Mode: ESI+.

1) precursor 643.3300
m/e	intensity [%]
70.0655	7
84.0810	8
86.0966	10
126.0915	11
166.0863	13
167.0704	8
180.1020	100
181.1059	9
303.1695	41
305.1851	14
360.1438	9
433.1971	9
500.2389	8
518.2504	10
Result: Tentative composition C33H47N4O9+. This ion alone may not settle the call. Retention 183 s.
Peak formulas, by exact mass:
- 518.2504 C26H36N3O8+
- 500.2389 C26H34N3O7+
- 433.1971 C22H29N2O7+
- 360.1438 C19H22NO6+
- 305.1851 C17H25N2O3+
- 303.1695 C17H23N2O3+
- 180.1020 C10H14NO2+
- 167.0704 C9H11O3+
- 166.0863 C9H12NO2+
- 126.0915 C7H12NO+
- 86.0966 C5H12N+
- 84.0810 C5H10N+
- 70.0655 C4H8N+

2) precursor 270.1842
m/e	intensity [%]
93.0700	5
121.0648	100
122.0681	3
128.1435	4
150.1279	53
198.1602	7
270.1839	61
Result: C18H24NO+; most likely C18H23NO as [M+H]+. No structure assigned. Retention 178 s.
Peak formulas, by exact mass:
- 270.1839 precursor
- 150.1279 C10H16N+
- 121.0648 C8H9O+
- 93.0700 C7H9+
Candidates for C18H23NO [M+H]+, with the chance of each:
- 0.43 4-[2-(4-phenylbutylamino)ethyl]phenol, Oc1ccc(CCNCCCCc2ccccc2)cc1
- 0.57 not listed

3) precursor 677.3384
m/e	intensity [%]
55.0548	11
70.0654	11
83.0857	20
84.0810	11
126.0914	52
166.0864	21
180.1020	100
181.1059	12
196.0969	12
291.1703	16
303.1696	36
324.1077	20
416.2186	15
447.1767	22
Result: Low-mass fragments fit 84.0810 C5H10N+, 83.0857 C6H11+, 70.0654 C4H8N+, 55.0548 C4H7+. No formula scored well. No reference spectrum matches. Retention 190 s.

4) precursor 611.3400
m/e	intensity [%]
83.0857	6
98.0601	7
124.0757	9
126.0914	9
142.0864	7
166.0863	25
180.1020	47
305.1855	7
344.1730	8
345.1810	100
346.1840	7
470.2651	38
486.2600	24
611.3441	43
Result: C33H47N4O7+; most likely C33H46N4O7 as [M+H]+. No structure assigned. Likely class: Tetrapyrroles and derivatives. Retention 175 s.
Peak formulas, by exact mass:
- 611.3441 precursor
- 486.2600 C26H36N3O6+
- 470.2651 C26H36N3O5+
- 345.1810 C19H25N2O4+
- 305.1855 C17H25N2O3+
- 180.1020 C10H14NO2+
- 166.0863 C9H12NO2+
- 142.0864 C7H12NO2+
- 126.0914 C7H12NO+
- 124.0757 C7H10NO+
- 98.0601 C5H8NO+
- 83.0857 C6H11+
Candidates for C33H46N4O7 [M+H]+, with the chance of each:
- 0.09 CCC1C(C=C2NC(Cc3[nH]c(CC4NC(=O)C(C(C)O)=C4C)c(C)c3CCC(=O)O)=C(CCC(=O)O)C2C)NC(=O)C1C
- 0.07 CCC1C(CC2=NC(Cc3[nH]c(CC4NC(=O)C(CCO)=C4C)c(C)c3CCC(=O)O)C(CCC(=O)O)=C2C)NC(=O)C1C (in silico)
- 0.04 CCC1=C(C)C(Cc2[nH]c(Cc3[nH]c(CC4NC(=O)C(C)C4CCO)c(C)c3CCC(=O)O)c(CCC(=O)O)c2C)NC1=O (in silico)
- 0.80 not listed

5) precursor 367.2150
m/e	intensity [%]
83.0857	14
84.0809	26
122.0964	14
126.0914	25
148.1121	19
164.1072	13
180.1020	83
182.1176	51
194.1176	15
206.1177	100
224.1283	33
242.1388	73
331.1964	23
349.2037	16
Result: Losses from the precursor: H2O to 349.2037. Low-mass fragments fit 148.1121 C10H14N+, 122.0964 C8H12N+, 84.0809 C5H10N+, 83.0857 C6H11+. Often a marker: 84.0809 (lysine or pipecolate immonium); isomers are possible. No formula scored well. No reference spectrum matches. Retention 182 s.

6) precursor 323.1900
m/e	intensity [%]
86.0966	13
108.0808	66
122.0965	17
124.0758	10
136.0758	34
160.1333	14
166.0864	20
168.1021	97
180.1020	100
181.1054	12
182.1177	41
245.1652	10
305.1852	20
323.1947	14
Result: Low-mass fragments fit 122.0965 C8H12N+, 108.0808 C7H10N+, 86.0966 C5H12N+. No formula scored well. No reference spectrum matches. Retention 167 s.

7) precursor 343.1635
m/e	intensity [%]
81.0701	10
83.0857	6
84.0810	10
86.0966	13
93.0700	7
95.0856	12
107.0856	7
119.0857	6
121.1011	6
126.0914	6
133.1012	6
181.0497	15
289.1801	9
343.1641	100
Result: C17H24N2NaO4+; most likely C17H24N2O4 as [M+Na]+. No structure assigned. This ion alone may not settle the call. Retention 188 s.
Peak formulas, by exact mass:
- 343.1641 precursor
- 181.0497 C9H9O4+
- 126.0914 C7H12NO+
- 119.0857 C9H11+
- 107.0856 C8H11+
- 95.0856 C7H11+
- 93.0700 C7H9+
- 86.0966 C5H12N+
- 84.0810 C5H10N+
- 83.0857 C6H11+
- 81.0701 C6H9+

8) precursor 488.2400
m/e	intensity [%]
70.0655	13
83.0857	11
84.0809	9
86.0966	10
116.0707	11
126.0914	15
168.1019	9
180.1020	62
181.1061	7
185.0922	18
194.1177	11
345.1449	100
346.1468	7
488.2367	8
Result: Tentative composition C25H34N3O7+. Retention 183 s.
Peak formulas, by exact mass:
- 488.2367 precursor
- 345.1449 C18H21N2O5+
- 194.1177 C11H16NO2+
- 185.0922 C8H13N2O3+
- 180.1020 C10H14NO2+
- 168.1019 C9H14NO2+
- 126.0914 C7H12NO+
- 116.0707 C5H10NO2+
- 86.0966 C5H12N+
- 84.0809 C5H10N+
- 83.0857 C6H11+
- 70.0655 C4H8N+

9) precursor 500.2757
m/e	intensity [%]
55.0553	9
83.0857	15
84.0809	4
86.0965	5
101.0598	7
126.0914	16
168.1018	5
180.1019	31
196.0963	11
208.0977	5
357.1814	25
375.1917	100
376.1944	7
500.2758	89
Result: Low-mass fragments fit 83.0857 C6H11+, 55.0553 C4H7+. Formula candidates: C27H38N3O6+ (96% of fragment height). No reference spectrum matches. Retention 186 s.

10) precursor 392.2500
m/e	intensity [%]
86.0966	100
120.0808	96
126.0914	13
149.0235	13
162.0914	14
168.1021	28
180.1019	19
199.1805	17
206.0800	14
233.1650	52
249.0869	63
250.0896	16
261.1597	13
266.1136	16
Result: Low-mass fragments fit 120.0808 C8H10N+, 86.0966 C5H12N+. Often a marker: 120.0808 (phenylalanine immonium), 86.0966 (leucine or isoleucine immonium); isomers are possible. No formula scored well. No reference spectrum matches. Retention 178 s.

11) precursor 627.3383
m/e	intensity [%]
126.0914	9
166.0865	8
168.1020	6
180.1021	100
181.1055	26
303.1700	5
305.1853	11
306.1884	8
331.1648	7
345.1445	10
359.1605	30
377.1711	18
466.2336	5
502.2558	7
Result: C33H47N4O8+; most likely C33H46N4O8 as [M+H]+. No structure assigned. Likely class: Tetrapyrroles and derivatives. A better scan would help confirm this. Retention 186 s.
Peak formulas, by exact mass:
- 502.2558 C26H36N3O7+
- 466.2336 C26H32N3O5+
- 377.1711 C19H25N2O6+
- 359.1605 C19H23N2O5+
- 345.1445 C18H21N2O5+
- 331.1648 C18H23N2O4+
- 305.1853 C17H25N2O3+
- 303.1700 C17H23N2O3+
- 180.1021 C10H14NO2+
- 168.1020 C9H14NO2+
- 166.0865 C9H12NO2+
- 126.0914 C7H12NO+

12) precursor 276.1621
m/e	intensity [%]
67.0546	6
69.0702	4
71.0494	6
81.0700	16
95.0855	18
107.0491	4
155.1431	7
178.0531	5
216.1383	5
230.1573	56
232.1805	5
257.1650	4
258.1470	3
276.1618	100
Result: Losses from the precursor: CH2O2 to 230.1573. Formula candidates: C13H26NO3S+ (77% of fragment height). Top candidate: [M+H]+ of C13H25NO3S. Assuming C13H26NO3S+: main product ions: 230.1573 C12H24NOS+, 178.0531 C6H12NO3S+, 155.1431 C10H19O+, 107.0491 C7H7O+, 95.0855 C7H11+, 81.0700 C6H9+, 71.0494 C4H7O+, 69.0702 C5H9+, 67.0546 C5H7+. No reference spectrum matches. Retention 176 s.

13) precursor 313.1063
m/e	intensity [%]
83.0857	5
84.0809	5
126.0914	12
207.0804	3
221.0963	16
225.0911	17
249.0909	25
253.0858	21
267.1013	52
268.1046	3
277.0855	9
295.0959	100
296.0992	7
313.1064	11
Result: C18H17O5+; most likely C18H16O5 as [M+H]+. No structure assigned. Retention 174 s.
Peak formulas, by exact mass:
- 313.1064 precursor
- 295.0959 C18H15O4+ (loss of H2O)
- 277.0855 C18H13O3+ (loss of 2 H2O)
- 267.1013 C17H15O3+ (loss of CH2O2)
- 253.0858 C16H13O3+ (loss of C2H4O2)
- 249.0909 C17H13O2+ (loss of CH2O2 + H2O)
- 225.0911 C15H13O2+ (loss of C3H4O3)
- 221.0963 C16H13O+ (loss of C2H4O4)
- 83.0857 C6H11+

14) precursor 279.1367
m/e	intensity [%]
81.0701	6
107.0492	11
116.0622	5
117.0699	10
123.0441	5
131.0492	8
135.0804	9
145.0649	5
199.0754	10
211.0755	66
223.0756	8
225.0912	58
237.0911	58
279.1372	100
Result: Tentatively Oc1ccc2cc1Oc1ccc(cc1)CCC=CC=CC2 or a related isomer (C19H18O2, [M+H]+). Retention 185 s.
Peak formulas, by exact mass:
- 279.1372 precursor
- 237.0911 C16H13O2+ (loss of C3H6)
- 225.0912 C15H13O2+ (loss of C4H6)
- 223.0756 C15H11O2+ (loss of C4H8)
- 211.0755 C14H11O2+ (loss of C5H8)
- 199.0754 C13H11O2+ (loss of C6H8)
- 145.0649 C10H9O+
- 135.0804 C9H11O+
- 131.0492 C9H7O+
- 123.0441 C7H7O2+
- 117.0699 C9H9+
- 107.0492 C7H7O+
- 81.0701 C6H9+
Candidates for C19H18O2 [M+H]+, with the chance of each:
- 0.41 Oc1ccc2cc1Oc1ccc(cc1)CCC=CC=CC2
- 0.03 Oc1ccc2cc1-c1cc(ccc1O)CCC=CC=CC2
- 0.56 not listed

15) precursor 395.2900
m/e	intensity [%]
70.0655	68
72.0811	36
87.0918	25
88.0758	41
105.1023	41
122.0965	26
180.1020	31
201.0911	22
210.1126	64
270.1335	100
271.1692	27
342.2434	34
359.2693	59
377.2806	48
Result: C22H39N2O4+; most likely C22H38N2O4 as [M+H]+. No structure assigned. A better scan would help confirm this. Retention 190 s.
Peak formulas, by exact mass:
- 377.2806 C22H37N2O3+ (loss of H2O)
- 359.2693 C22H35N2O2+ (loss of 2 H2O)
- 342.2434 C22H32NO2+ (loss of 2 H2O + NH3)
- 210.1126 C11H16NO3+
- 201.0911 C13H13O2+
- 180.1020 C10H14NO2+
- 122.0965 C8H12N+
- 105.1023 C4H13N2O+
- 88.0758 C4H10NO+
- 87.0918 C4H11N2+
- 72.0811 C4H10N+
- 70.0655 C4H8N+

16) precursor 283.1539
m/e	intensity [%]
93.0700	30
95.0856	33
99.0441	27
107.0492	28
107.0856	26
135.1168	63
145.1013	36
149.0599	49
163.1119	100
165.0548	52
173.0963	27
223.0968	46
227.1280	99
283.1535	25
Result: C15H23O5+; most likely C15H22O5 as [M+H]+. No structure assigned. Retention 188 s.
Peak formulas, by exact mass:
- 283.1535 precursor
- 227.1280 C12H19O4+ (loss of C3H4O)
- 223.0968 C12H15O4+ (loss of C3H8O)
- 173.0963 C12H13O+
- 165.0548 C9H9O3+
- 163.1119 C11H15O+
- 149.0599 C9H9O2+
- 145.1013 C11H13+
- 135.1168 C10H15+
- 107.0856 C8H11+
- 107.0492 C7H7O+
- 99.0441 C5H7O2+
- 95.0856 C7H11+
- 93.0700 C7H9+

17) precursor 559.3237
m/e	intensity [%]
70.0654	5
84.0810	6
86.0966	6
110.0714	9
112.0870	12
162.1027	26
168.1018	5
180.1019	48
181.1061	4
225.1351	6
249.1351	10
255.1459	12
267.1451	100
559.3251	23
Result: Low-mass fragments fit 86.0966 C5H12N+, 84.0810 C5H10N+, 70.0654 C4H8N+. No formula scored well. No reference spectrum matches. Retention 183 s.

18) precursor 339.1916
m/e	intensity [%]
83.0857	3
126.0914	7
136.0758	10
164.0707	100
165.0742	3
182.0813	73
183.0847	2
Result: C17H27N2O5+; most likely C17H26N2O5 as [M+H]+. No structure assigned. Likely class: Carboxylic acids and derivatives. A better scan would help confirm this. Retention 169 s.
Peak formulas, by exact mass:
- 182.0813 C9H12NO3+
- 164.0707 C9H10NO2+
- 136.0758 C8H10NO+
- 126.0914 C7H12NO+

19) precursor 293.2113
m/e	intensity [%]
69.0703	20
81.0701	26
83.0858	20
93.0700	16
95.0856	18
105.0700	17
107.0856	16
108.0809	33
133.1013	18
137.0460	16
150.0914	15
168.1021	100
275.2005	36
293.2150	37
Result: Losses from the precursor: H2O to 275.2005. Low-mass fragments fit 107.0856 C8H11+, 105.0700 C8H9+, 95.0856 C7H11+, 93.0700 C7H9+, 83.0858 C6H11+, 81.0701 C6H9+, 69.0703 C5H9+. No formula scored well. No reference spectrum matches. Retention 169 s.

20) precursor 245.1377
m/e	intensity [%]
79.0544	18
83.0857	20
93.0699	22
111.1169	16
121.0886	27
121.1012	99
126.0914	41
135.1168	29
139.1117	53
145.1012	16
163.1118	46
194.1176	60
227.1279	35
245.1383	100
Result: C12H21O5+; most likely C12H20O5 as [M+H]+. No structure assigned. Retention 172 s.
Peak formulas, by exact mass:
- 245.1383 precursor
- 227.1279 C12H19O4+ (loss of H2O)
- 163.1118 C11H15O+ (loss of CH6O4)
- 145.1012 C11H13+
- 139.1117 C9H15O+
- 135.1168 C10H15+
- 111.1169 C8H15+
- 93.0699 C7H9+
- 83.0857 C6H11+
- 79.0544 C6H7+
Candidates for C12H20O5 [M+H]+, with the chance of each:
- 0.09 Pandangolide 1a, CC1CCCCCC(O)C(=O)C(O)CC(=O)O1
- 0.05 6-[5-(carboxymethyl)oxolan-2-yl]hexanoic acid, O=C(O)CCCCCC1CCC(CC(=O)O)O1
- 0.03 O=C(O)CCCCCCCC1OC(=O)CC1O
- 0.83 not listed

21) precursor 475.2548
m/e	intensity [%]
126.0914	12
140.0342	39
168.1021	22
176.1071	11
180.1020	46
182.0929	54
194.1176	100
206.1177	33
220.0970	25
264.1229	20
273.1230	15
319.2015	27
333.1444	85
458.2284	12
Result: C24H35N4O6+; most likely C24H31N3O6 as [M+NH4]+. No structure assigned. Retention 187 s.
Peak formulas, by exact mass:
- 458.2284 C24H32N3O6+ (loss of NH3)
- 333.1444 C17H21N2O5+
- 319.2015 C18H27N2O3+
- 273.1230 C15H17N2O3+
- 264.1229 C14H18NO4+
- 220.0970 C12H14NO3+
- 206.1177 C12H16NO2+
- 194.1176 C11H16NO2+
- 182.0929 C8H12N3O2+
- 180.1020 C10H14NO2+
- 176.1071 C11H14NO+
- 168.1021 C9H14NO2+
- 140.0342 C6H6NO3+
- 126.0914 C7H12NO+

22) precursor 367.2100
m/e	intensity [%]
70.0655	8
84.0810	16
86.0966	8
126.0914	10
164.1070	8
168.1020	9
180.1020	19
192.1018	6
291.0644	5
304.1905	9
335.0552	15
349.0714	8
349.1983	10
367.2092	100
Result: Losses from the precursor: H2O to 349.1983. Low-mass fragments fit 86.0966 C5H12N+, 84.0810 C5H10N+, 70.0655 C4H8N+. Often a marker: 86.0966 (leucine or isoleucine immonium), 84.0810 (lysine or pipecolate immonium), 70.0655 (proline immonium); isomers are possible. No formula scored well. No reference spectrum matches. Retention 170 s.

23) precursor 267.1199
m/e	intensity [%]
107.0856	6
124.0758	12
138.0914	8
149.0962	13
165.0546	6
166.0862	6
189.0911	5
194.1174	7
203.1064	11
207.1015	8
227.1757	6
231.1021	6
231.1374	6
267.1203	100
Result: Low-mass fragments fit 107.0856 C8H11+. No formula scored well. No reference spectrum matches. Retention 181 s.

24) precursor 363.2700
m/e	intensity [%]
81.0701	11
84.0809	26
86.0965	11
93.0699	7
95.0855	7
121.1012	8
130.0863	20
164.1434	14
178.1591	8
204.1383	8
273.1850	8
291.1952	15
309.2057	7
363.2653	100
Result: Low-mass fragments fit 95.0855 C7H11+, 93.0699 C7H9+, 86.0965 C5H12N+, 84.0809 C5H10N+, 81.0701 C6H9+. Often a marker: 86.0965 (leucine or isoleucine immonium), 84.0809 (lysine or pipecolate immonium); isomers are possible. No formula scored well. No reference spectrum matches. Retention 179 s.

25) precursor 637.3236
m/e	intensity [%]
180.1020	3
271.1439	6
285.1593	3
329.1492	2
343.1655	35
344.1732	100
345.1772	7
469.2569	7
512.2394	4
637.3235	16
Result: C34H45N4O8+; most likely C17H22N2O4 as [2M+H]+. No structure assigned. This ion alone may not settle the call. Retention 181 s.
Peak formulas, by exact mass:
- 637.3235 precursor
- 512.2394 C27H34N3O7+
- 344.1732 C19H24N2O4+•
- 343.1655 C19H23N2O4+
- 271.1439 C16H19N2O2+

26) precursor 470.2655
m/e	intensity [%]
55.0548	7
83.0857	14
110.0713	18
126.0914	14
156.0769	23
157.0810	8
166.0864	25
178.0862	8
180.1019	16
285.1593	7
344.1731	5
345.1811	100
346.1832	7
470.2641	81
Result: Low-mass fragments fit 83.0857 C6H11+, 55.0548 C4H7+. Formula candidates: C26H36N3O5+ (88% of fragment height). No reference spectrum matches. Retention 185 s.

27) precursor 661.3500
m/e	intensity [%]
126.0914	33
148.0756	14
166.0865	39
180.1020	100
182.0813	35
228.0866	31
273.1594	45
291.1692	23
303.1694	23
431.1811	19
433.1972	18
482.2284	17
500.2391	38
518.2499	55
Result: No formula scored well. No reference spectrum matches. Retention 189 s.

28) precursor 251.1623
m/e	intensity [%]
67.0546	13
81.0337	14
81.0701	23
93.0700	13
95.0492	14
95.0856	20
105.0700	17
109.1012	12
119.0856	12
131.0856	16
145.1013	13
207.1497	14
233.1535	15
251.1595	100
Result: Low-mass fragments fit 145.1013 C11H13+, 131.0856 C10H11+, 119.0856 C9H11+, 109.1012 C8H13+, 105.0700 C8H9+, 95.0856 C7H11+, 93.0700 C7H9+, 81.0701 C6H9+, 67.0546 C5H7+. No formula scored well. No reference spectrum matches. Retention 177 s.

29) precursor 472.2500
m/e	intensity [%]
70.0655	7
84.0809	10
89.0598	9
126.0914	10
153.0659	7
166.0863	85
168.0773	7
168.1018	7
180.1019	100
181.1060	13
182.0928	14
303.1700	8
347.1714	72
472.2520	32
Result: Low-mass fragments fit 89.0598 C4H9O2+, 84.0809 C5H10N+, 70.0655 C4H8N+. Formula candidates: C18H38N3O11+ (93% of fragment height). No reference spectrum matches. Retention 178 s.

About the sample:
Sample origin: Homo sapiens
Mass spectrometer: Q Exactive
Extract: ethanol-water (9:1)
Clinical group: healthy
Method: C18 positive ESI, Q Exactive
Material: feces
Dataset: Amerindians UrbanizationGradient
